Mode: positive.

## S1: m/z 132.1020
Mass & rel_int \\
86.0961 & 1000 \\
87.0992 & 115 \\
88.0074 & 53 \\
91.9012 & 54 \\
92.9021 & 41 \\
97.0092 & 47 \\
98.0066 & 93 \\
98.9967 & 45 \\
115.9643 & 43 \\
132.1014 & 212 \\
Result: [M+H]+ of C6H13NO2; a weak lead is Leucine, CC(C)CC(N)C(=O)O or something close to it. Likely class: Carboxylic acids and derivatives. Observed at 7.5 min.
Ranked candidates for C6H13NO2 [M+H]+: 0.52 Leucine, CC(C)CC(N)C(=O)O; 0.07 Isoleucine, CCC(C)C(N)C(=O)O; 0.41 none of these
Annotated peaks: 86.0961 C5H12N+ loss of CH2O2; 132.1014 precursor

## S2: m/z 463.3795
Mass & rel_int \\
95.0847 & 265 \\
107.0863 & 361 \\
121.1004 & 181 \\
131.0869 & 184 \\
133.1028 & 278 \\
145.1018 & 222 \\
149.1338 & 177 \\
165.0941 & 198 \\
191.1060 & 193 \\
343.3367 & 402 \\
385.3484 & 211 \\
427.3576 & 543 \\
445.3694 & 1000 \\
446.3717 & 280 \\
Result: The ion is C29H51O4+. This scan alone may not settle the call. Observed at 7.5 min.

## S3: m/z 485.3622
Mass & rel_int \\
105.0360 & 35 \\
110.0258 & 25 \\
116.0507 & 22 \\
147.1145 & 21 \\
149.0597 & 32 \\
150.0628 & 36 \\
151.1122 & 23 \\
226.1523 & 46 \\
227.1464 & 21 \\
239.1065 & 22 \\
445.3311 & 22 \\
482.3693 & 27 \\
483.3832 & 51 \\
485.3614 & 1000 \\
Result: The ion is C29H50NaO4+. Another ion of the same compound would help confirm this. Observed at 7.5 min.

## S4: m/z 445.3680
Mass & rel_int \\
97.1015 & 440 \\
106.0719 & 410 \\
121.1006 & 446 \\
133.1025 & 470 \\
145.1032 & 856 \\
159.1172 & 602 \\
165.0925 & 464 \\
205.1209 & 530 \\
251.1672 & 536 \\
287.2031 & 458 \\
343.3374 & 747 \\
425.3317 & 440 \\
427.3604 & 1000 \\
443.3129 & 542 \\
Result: Ion formula probably C29H49O3+. Observed at 7.5 min.

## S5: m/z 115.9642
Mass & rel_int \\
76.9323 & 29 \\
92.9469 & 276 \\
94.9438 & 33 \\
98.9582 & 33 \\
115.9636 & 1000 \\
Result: Likely inorganic or metal-containing ion. Observed at 7.4 min.

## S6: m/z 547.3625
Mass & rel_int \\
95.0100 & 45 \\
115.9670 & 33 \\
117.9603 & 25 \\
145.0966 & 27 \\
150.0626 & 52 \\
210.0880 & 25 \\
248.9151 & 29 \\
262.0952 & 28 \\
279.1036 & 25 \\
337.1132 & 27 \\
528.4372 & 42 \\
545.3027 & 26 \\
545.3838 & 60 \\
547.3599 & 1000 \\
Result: Ion formula probably C30H52NaO7+. Another ion of the same compound would help confirm this. Observed at 7.5 min.

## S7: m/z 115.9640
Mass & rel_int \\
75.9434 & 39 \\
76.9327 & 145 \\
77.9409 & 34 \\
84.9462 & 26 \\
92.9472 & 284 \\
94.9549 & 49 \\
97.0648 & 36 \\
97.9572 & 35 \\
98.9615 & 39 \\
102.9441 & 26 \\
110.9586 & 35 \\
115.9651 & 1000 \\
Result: Likely inorganic or metal-containing ion. Observed at 7.5 min.

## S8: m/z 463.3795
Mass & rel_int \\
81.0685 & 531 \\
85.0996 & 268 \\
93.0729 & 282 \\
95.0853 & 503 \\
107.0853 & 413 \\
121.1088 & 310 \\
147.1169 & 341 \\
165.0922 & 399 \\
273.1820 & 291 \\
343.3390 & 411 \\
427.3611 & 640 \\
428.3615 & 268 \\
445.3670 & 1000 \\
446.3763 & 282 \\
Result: Ion formula probably C29H51O4+. Observed at 7.5 min.

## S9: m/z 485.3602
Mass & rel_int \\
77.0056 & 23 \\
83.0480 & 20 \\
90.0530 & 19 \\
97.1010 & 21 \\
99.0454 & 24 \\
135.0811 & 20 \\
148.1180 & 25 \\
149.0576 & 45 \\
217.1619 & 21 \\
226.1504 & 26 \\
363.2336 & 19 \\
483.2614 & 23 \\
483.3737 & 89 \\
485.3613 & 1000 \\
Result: Ion formula probably C29H50NaO4+. Another ion of the same compound would help confirm this. Observed at 7.5 min.

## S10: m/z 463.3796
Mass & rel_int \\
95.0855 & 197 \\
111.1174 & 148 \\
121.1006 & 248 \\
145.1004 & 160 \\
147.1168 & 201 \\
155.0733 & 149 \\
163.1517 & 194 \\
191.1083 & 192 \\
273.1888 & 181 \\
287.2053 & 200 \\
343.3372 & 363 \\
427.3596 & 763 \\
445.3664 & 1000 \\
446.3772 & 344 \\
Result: The ion is C29H51O4+. This scan alone may not settle the call. Observed at 7.5 min.
Ranked candidates for C29H50O4 [M+H]+: 0.13 (3beta,22R,23R,24S)-3,22,23-Trihydroxystigmastan-6-one, CCC(C(C)C)C(O)C(O)C(C)C1CCC2C3CC(=O)C4CC(O)CCC4(C)C3CCC12C; 0.87 none of these
Annotated peaks: 95.0855 C7H11+; 111.1174 C8H15+; 121.1006 C9H13+; 147.1168 C11H15+; 343.3372 C25H43+; 427.3596 C29H47O2+ loss of 2 H2O; 446.3772 C29H50O3+•

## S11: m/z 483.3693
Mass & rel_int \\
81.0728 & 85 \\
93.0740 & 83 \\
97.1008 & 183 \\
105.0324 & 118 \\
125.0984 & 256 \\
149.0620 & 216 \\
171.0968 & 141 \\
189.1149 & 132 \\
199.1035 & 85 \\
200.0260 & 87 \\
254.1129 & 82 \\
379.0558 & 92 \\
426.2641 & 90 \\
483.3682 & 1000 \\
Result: Ion formula probably C28H51O6+. Another ion of the same compound would help confirm this. Observed at 7.4 min.

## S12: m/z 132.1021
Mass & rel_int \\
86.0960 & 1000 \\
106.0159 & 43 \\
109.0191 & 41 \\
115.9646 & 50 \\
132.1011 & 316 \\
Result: [M+H]+ of C6H13NO2; a weak lead is Leucine, CC(C)CC(N)C(=O)O or something close to it. Observed at 7.5 min.
Ranked candidates for C6H13NO2 [M+H]+: 0.53 Leucine, CC(C)CC(N)C(=O)O; 0.07 Isoleucine, CCC(C)C(N)C(=O)O; 0.40 none of these
Annotated peaks: 86.0960 C5H12N+ loss of CH2O2; 132.1011 precursor

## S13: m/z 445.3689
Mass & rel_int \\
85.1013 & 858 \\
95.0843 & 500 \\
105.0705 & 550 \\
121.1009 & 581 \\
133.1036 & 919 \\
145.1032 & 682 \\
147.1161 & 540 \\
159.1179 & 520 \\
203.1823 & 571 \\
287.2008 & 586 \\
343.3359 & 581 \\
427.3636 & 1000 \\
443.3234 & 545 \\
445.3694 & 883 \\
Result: Ion formula probably C29H49O3+. Observed at 7.5 min.

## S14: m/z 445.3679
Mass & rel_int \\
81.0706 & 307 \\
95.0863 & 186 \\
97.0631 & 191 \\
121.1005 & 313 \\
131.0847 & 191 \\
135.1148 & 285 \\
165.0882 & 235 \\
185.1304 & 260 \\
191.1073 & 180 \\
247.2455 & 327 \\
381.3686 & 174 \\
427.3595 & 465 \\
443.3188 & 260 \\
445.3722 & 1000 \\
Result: Small ions: 95.0863 C7H11+, 81.0706 C6H9+. Observed at 7.5 min.

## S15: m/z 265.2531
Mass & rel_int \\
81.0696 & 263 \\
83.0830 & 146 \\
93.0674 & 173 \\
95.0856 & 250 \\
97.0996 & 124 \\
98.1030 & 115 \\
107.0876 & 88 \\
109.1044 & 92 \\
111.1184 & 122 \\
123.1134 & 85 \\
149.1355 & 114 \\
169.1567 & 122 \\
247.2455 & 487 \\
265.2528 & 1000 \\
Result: The ion is C18H33O+. This scan alone may not settle the call. Observed at 7.4 min.

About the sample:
Organism or sample type: Homo sapiens
Instrument: maXis
Clinical group: rotavirus vaccine responder
Recent antibiotic use: Never
Material: stool
Extract: ethanol extraction
Study: CMI - UVA Fecal Metabolomics 10.11.2018
Tags: CMI, GNPS, Fecal, Metabolomics
